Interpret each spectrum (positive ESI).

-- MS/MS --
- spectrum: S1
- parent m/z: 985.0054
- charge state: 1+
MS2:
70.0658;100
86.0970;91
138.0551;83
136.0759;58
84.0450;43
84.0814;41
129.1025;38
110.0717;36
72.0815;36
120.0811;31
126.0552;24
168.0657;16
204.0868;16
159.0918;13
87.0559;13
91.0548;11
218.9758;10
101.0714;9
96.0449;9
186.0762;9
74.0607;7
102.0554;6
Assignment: Low-mass fragments fit 159.0918 C10H11N2+, 138.0551 C7H8NO2+, 136.0759 C8H10NO+, 129.1025 C6H13N2O+, 126.0552 C6H8NO2+, 120.0811 C8H10N+, 110.0717 C5H8N3+, 102.0554 C4H8NO2+, 101.0714 C4H9N2O+, 96.0449 C5H6NO+, 91.0548 C7H7+, 87.0559 C3H7N2O+, 86.0970 C5H12N+, 84.0814 C5H10N+, 84.0450 C4H6NO+, 74.0607 C3H8NO+, 72.0815 C4H10N+, 70.0658 C4H8N+. Often a marker: 136.0759 (tyrosine immonium), 120.0811 (phenylalanine immonium), 110.0717 (histidine immonium); isomers are possible. Observed at 30.2 min.

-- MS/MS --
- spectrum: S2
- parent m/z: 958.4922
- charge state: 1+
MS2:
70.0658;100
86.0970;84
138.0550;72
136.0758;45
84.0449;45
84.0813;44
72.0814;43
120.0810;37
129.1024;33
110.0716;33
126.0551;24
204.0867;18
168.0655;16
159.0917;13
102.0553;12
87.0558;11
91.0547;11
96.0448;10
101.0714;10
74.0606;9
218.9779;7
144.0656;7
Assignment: Low-mass fragments fit 159.0917 C10H11N2+, 144.0656 C6H10NO3+, 129.1024 C6H13N2O+, 126.0551 C6H8NO2+, 120.0810 C8H10N+, 110.0716 C5H8N3+, 102.0553 C4H8NO2+, 101.0714 C4H9N2O+, 96.0448 C5H6NO+, 91.0547 C7H7+, 87.0558 C3H7N2O+, 86.0970 C5H12N+, 84.0813 C5H10N+, 84.0449 C4H6NO+, 74.0606 C3H8NO+, 72.0814 C4H10N+, 70.0658 C4H8N+. Often a marker: 120.0810 (phenylalanine immonium), 110.0716 (histidine immonium), 86.0970 (leucine or isoleucine immonium); isomers are possible. Observed at 30.3 min.

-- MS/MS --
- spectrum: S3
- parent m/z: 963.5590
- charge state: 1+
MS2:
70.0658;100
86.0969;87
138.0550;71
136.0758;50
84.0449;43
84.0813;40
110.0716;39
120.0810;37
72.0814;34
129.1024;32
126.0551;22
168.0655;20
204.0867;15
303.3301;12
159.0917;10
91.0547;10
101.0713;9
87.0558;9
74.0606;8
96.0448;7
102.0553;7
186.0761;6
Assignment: Low-mass fragments fit 159.0917 C10H11N2+, 129.1024 C6H13N2O+, 126.0551 C6H8NO2+, 120.0810 C8H10N+, 110.0716 C5H8N3+, 102.0553 C4H8NO2+, 101.0713 C4H9N2O+, 96.0448 C5H6NO+, 91.0547 C7H7+, 87.0558 C3H7N2O+, 86.0969 C5H12N+, 84.0813 C5H10N+, 84.0449 C4H6NO+, 74.0606 C3H8NO+, 72.0814 C4H10N+, 70.0658 C4H8N+. Often a marker: 120.0810 (phenylalanine immonium), 110.0716 (histidine immonium), 86.0969 (leucine or isoleucine immonium); isomers are possible. Observed at 30.4 min.

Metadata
Sample origin: Vipera
Mass spectrometer: Q Exactive HF
Preparation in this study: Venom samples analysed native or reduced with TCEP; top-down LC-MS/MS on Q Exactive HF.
Treatment: reduced with TCEP
Material: venom
Title: Top-down venomics of 12 turkish viper species
Keywords: Venom, Top-down proteomics, Top-down venomics
